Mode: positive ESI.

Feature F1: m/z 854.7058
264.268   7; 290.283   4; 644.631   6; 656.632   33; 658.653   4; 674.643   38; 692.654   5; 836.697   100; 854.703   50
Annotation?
Neutral losses: H2O to 836.697, C6H12O6 to 674.643. Fragments: 836.697 C50H94NO8+, 674.643 C44H84NO3+, 644.631 C43H82NO2+, 264.268 C18H34N+. Tentatively the lipid HexCer 44:2;O3 (C50H95NO9, [M+H]+). It comes off at 498 s.

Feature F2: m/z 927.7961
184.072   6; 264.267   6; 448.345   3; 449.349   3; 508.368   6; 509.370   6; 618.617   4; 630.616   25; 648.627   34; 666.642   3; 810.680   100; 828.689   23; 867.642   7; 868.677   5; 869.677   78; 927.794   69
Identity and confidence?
Tentatively the lipid HexCer 48:2;O3 (C54H103NO9, [M+NH4]+). It comes off at 499 s.

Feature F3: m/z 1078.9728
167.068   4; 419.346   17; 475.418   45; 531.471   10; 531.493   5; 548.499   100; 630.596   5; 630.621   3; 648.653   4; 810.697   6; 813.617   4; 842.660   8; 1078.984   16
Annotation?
Ion formula probably C70H128NO6+. Another ion of the same compound would help confirm this. Much of the strong signal is not assigned to this ion. It comes off at 499 s.

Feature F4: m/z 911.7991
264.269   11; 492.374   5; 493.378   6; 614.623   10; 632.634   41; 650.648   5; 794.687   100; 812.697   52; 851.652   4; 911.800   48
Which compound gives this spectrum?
Tentatively the lipid HexCer 48:2;O2 (C54H103NO8, [M+NH4]+). It comes off at 506 s.

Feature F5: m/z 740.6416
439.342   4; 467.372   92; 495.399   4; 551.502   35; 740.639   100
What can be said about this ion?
Ion formula probably C44H86NO7+. It comes off at 508 s.

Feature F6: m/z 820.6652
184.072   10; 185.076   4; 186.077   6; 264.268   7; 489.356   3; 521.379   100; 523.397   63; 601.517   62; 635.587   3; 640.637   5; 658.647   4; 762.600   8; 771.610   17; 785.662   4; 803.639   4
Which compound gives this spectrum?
Likely formula C49H86O8 ([M+NH4]+, ion C49H90NO8+). It comes off at 508 s.

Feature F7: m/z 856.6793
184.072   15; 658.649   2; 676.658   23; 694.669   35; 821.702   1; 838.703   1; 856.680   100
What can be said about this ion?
Likely formula C49H94NO8P ([M+H]+, ion C49H95NO8P+). It comes off at 509 s.

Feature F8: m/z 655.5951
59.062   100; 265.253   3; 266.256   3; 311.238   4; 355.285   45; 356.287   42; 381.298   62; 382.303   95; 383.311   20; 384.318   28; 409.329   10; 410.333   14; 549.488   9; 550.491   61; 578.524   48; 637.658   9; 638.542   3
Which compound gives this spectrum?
Ion formula probably C42H80NaO3+. Another ion of the same compound would help confirm this. Much of the strong signal is not assigned to this ion. It comes off at 511 s.

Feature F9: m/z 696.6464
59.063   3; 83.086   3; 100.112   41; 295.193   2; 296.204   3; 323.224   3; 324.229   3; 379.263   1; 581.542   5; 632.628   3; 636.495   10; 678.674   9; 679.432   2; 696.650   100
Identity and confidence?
Ion formula probably C43H86NO5+. This scan alone may not settle the call. It comes off at 511 s.
Possible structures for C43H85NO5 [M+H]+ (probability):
- 0.11 CC(C)CCC(COC(=O)CCCCCCCC(CCCCCCCC(=O)OCC(CCC(C)C)C(C)C)OCCCCN(C)C)C(C)C
- 0.89 none of these

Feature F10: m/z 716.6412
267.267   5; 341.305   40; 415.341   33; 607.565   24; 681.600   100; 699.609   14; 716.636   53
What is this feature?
[M+NH4]+ of C42H82O7; a weak lead is CCCCCCCCCCCCCCCCCC(=O)OCC(O)COCC(CO)OC(=O)CCCCCCCCCCCCCCCCC or something close to it. It comes off at 511 s.
Possible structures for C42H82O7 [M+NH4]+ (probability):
- 0.12 CCCCCCCCCCCCCCCCCC(=O)OCC(O)COCC(O)COC(=O)CCCCCCCCCCCCCCCCC
- 0.07 CCCCCCCCCCCCCCCCCC(=O)OCC(COCC(O)CO)OC(=O)CCCCCCCCCCCCCCCCC
- 0.06 CCCCCCCCCCCCCCCCCC(=O)OC(CO)COCC(CO)OC(=O)CCCCCCCCCCCCCCCCC
- 0.04 CCCCCCCCCCCCCCCCCC(=O)OCC(O)COCC(CO)OC(=O)CCCCCCCCCCCCCCCCC
- 0.03 CCCCCCCCCCCCCCCCCC(=O)OCC(COC(=O)CCCCCCCCCCCCCCCCC)OCC(O)CO (in silico)
- 0.68 none of these

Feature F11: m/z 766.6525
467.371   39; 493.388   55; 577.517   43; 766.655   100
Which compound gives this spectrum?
Assigned ions: 577.517 C37H69O4+, 493.388 C30H53O5+, 467.371 C28H51O5+. Ion formula probably C46H88NO7+. It comes off at 513 s.

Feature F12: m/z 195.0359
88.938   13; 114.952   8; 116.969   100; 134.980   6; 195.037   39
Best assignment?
Likely inorganic or metal-containing ion. It comes off at 517 s.

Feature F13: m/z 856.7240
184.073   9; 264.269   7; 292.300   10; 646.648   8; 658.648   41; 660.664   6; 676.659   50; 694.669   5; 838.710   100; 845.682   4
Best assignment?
Neutral losses: C6H12O6 to 676.659. Main product ions: 838.710 C50H96NO8+, 676.659 C44H86NO3+. Tentatively the lipid HexCer 44:1;O3 (C50H97NO9, [M+H]+). It comes off at 521 s.

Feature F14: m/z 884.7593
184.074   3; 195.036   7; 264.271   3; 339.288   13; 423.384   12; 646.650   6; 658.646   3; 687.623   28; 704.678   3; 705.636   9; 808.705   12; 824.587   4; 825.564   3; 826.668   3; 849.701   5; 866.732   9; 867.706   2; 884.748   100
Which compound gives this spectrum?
Ion formula probably C51H103N3O6P+. Another ion of the same compound would help confirm this. It comes off at 521 s.

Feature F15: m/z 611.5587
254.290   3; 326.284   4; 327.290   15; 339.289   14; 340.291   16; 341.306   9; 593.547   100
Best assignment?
Ion formula probably C38H75O5+. This scan alone may not settle the call. It comes off at 522 s.

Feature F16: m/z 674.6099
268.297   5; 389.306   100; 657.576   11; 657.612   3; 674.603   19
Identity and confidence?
Likely formula C43H76O4 ([M+NH4]+, ion C43H80NO4+). Likely class: Glycerolipids. It comes off at 533 s.

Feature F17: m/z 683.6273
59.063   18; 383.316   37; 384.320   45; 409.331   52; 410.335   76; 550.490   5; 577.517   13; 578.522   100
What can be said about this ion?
Ion formula C41H83N2O5+; adduct and structure open. Another ion of the same compound would help confirm this. It comes off at 533 s.

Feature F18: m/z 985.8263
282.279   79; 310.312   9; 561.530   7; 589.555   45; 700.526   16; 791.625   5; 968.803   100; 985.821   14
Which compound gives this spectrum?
Neutral losses: NH3 to 968.803. Ion formula probably C57H114N2O8P+. Another ion of the same compound would help confirm this. It comes off at 535 s.

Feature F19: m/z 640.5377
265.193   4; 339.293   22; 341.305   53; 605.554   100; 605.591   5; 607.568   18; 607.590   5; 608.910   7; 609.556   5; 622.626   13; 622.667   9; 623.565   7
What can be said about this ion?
Likely inorganic or metal-containing ion. It comes off at 535 s.

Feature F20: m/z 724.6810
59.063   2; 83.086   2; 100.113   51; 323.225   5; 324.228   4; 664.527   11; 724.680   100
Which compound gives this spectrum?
By mass alone: 100.113 C6H14N+. Ranked ion formulas (unconfirmed): C45H90NO5+ 0.53. It comes off at 537 s.

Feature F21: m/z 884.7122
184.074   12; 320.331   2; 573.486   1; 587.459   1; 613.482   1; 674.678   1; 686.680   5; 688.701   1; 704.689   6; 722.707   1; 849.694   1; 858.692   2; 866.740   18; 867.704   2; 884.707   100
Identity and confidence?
Fragments: 686.680 C46H88NO2+, 320.331 C22H42N+, 184.074 C5H15NO4P+. Ion formula probably C51H99NO8P+. It comes off at 542 s.

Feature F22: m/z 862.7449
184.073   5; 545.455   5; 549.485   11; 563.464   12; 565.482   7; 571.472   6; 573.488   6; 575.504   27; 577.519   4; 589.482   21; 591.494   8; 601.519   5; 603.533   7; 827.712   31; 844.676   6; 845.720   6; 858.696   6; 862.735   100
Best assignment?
Neutral losses: NH3 to 845.720, H2O + NH3 to 827.712. Ion formula probably C53H100NO7+. It comes off at 544 s.

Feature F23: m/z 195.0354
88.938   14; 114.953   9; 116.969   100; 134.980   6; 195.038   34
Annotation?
Likely inorganic or metal-containing ion. It comes off at 545 s.

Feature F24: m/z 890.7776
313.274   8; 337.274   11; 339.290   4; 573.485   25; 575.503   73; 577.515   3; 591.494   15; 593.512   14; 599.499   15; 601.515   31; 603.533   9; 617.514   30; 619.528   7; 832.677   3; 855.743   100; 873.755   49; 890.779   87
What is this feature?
Neutral losses: NH3 to 873.755, H2O + NH3 to 855.743. Ion formula probably C55H104NO7+. It comes off at 547 s.

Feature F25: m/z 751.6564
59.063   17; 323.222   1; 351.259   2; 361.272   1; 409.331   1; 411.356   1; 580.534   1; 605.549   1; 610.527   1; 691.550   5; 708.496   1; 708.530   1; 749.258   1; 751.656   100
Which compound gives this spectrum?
Ion formula C45H87N2O6+; adduct and structure open. Another ion of the same compound would help confirm this. It comes off at 559 s.

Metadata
Organism: Mus musculus
Method: QTOF positive mode
Material: sciatic nerve
Strain: BTBR
Genotype: wild type
Treatment: high-fat diet (54% kcal lard)
Time: 36 weeks of age
Study: Metabolomics Workbench ST000780 - GNPS - High fat diet and sciatic nerves functions
Tags: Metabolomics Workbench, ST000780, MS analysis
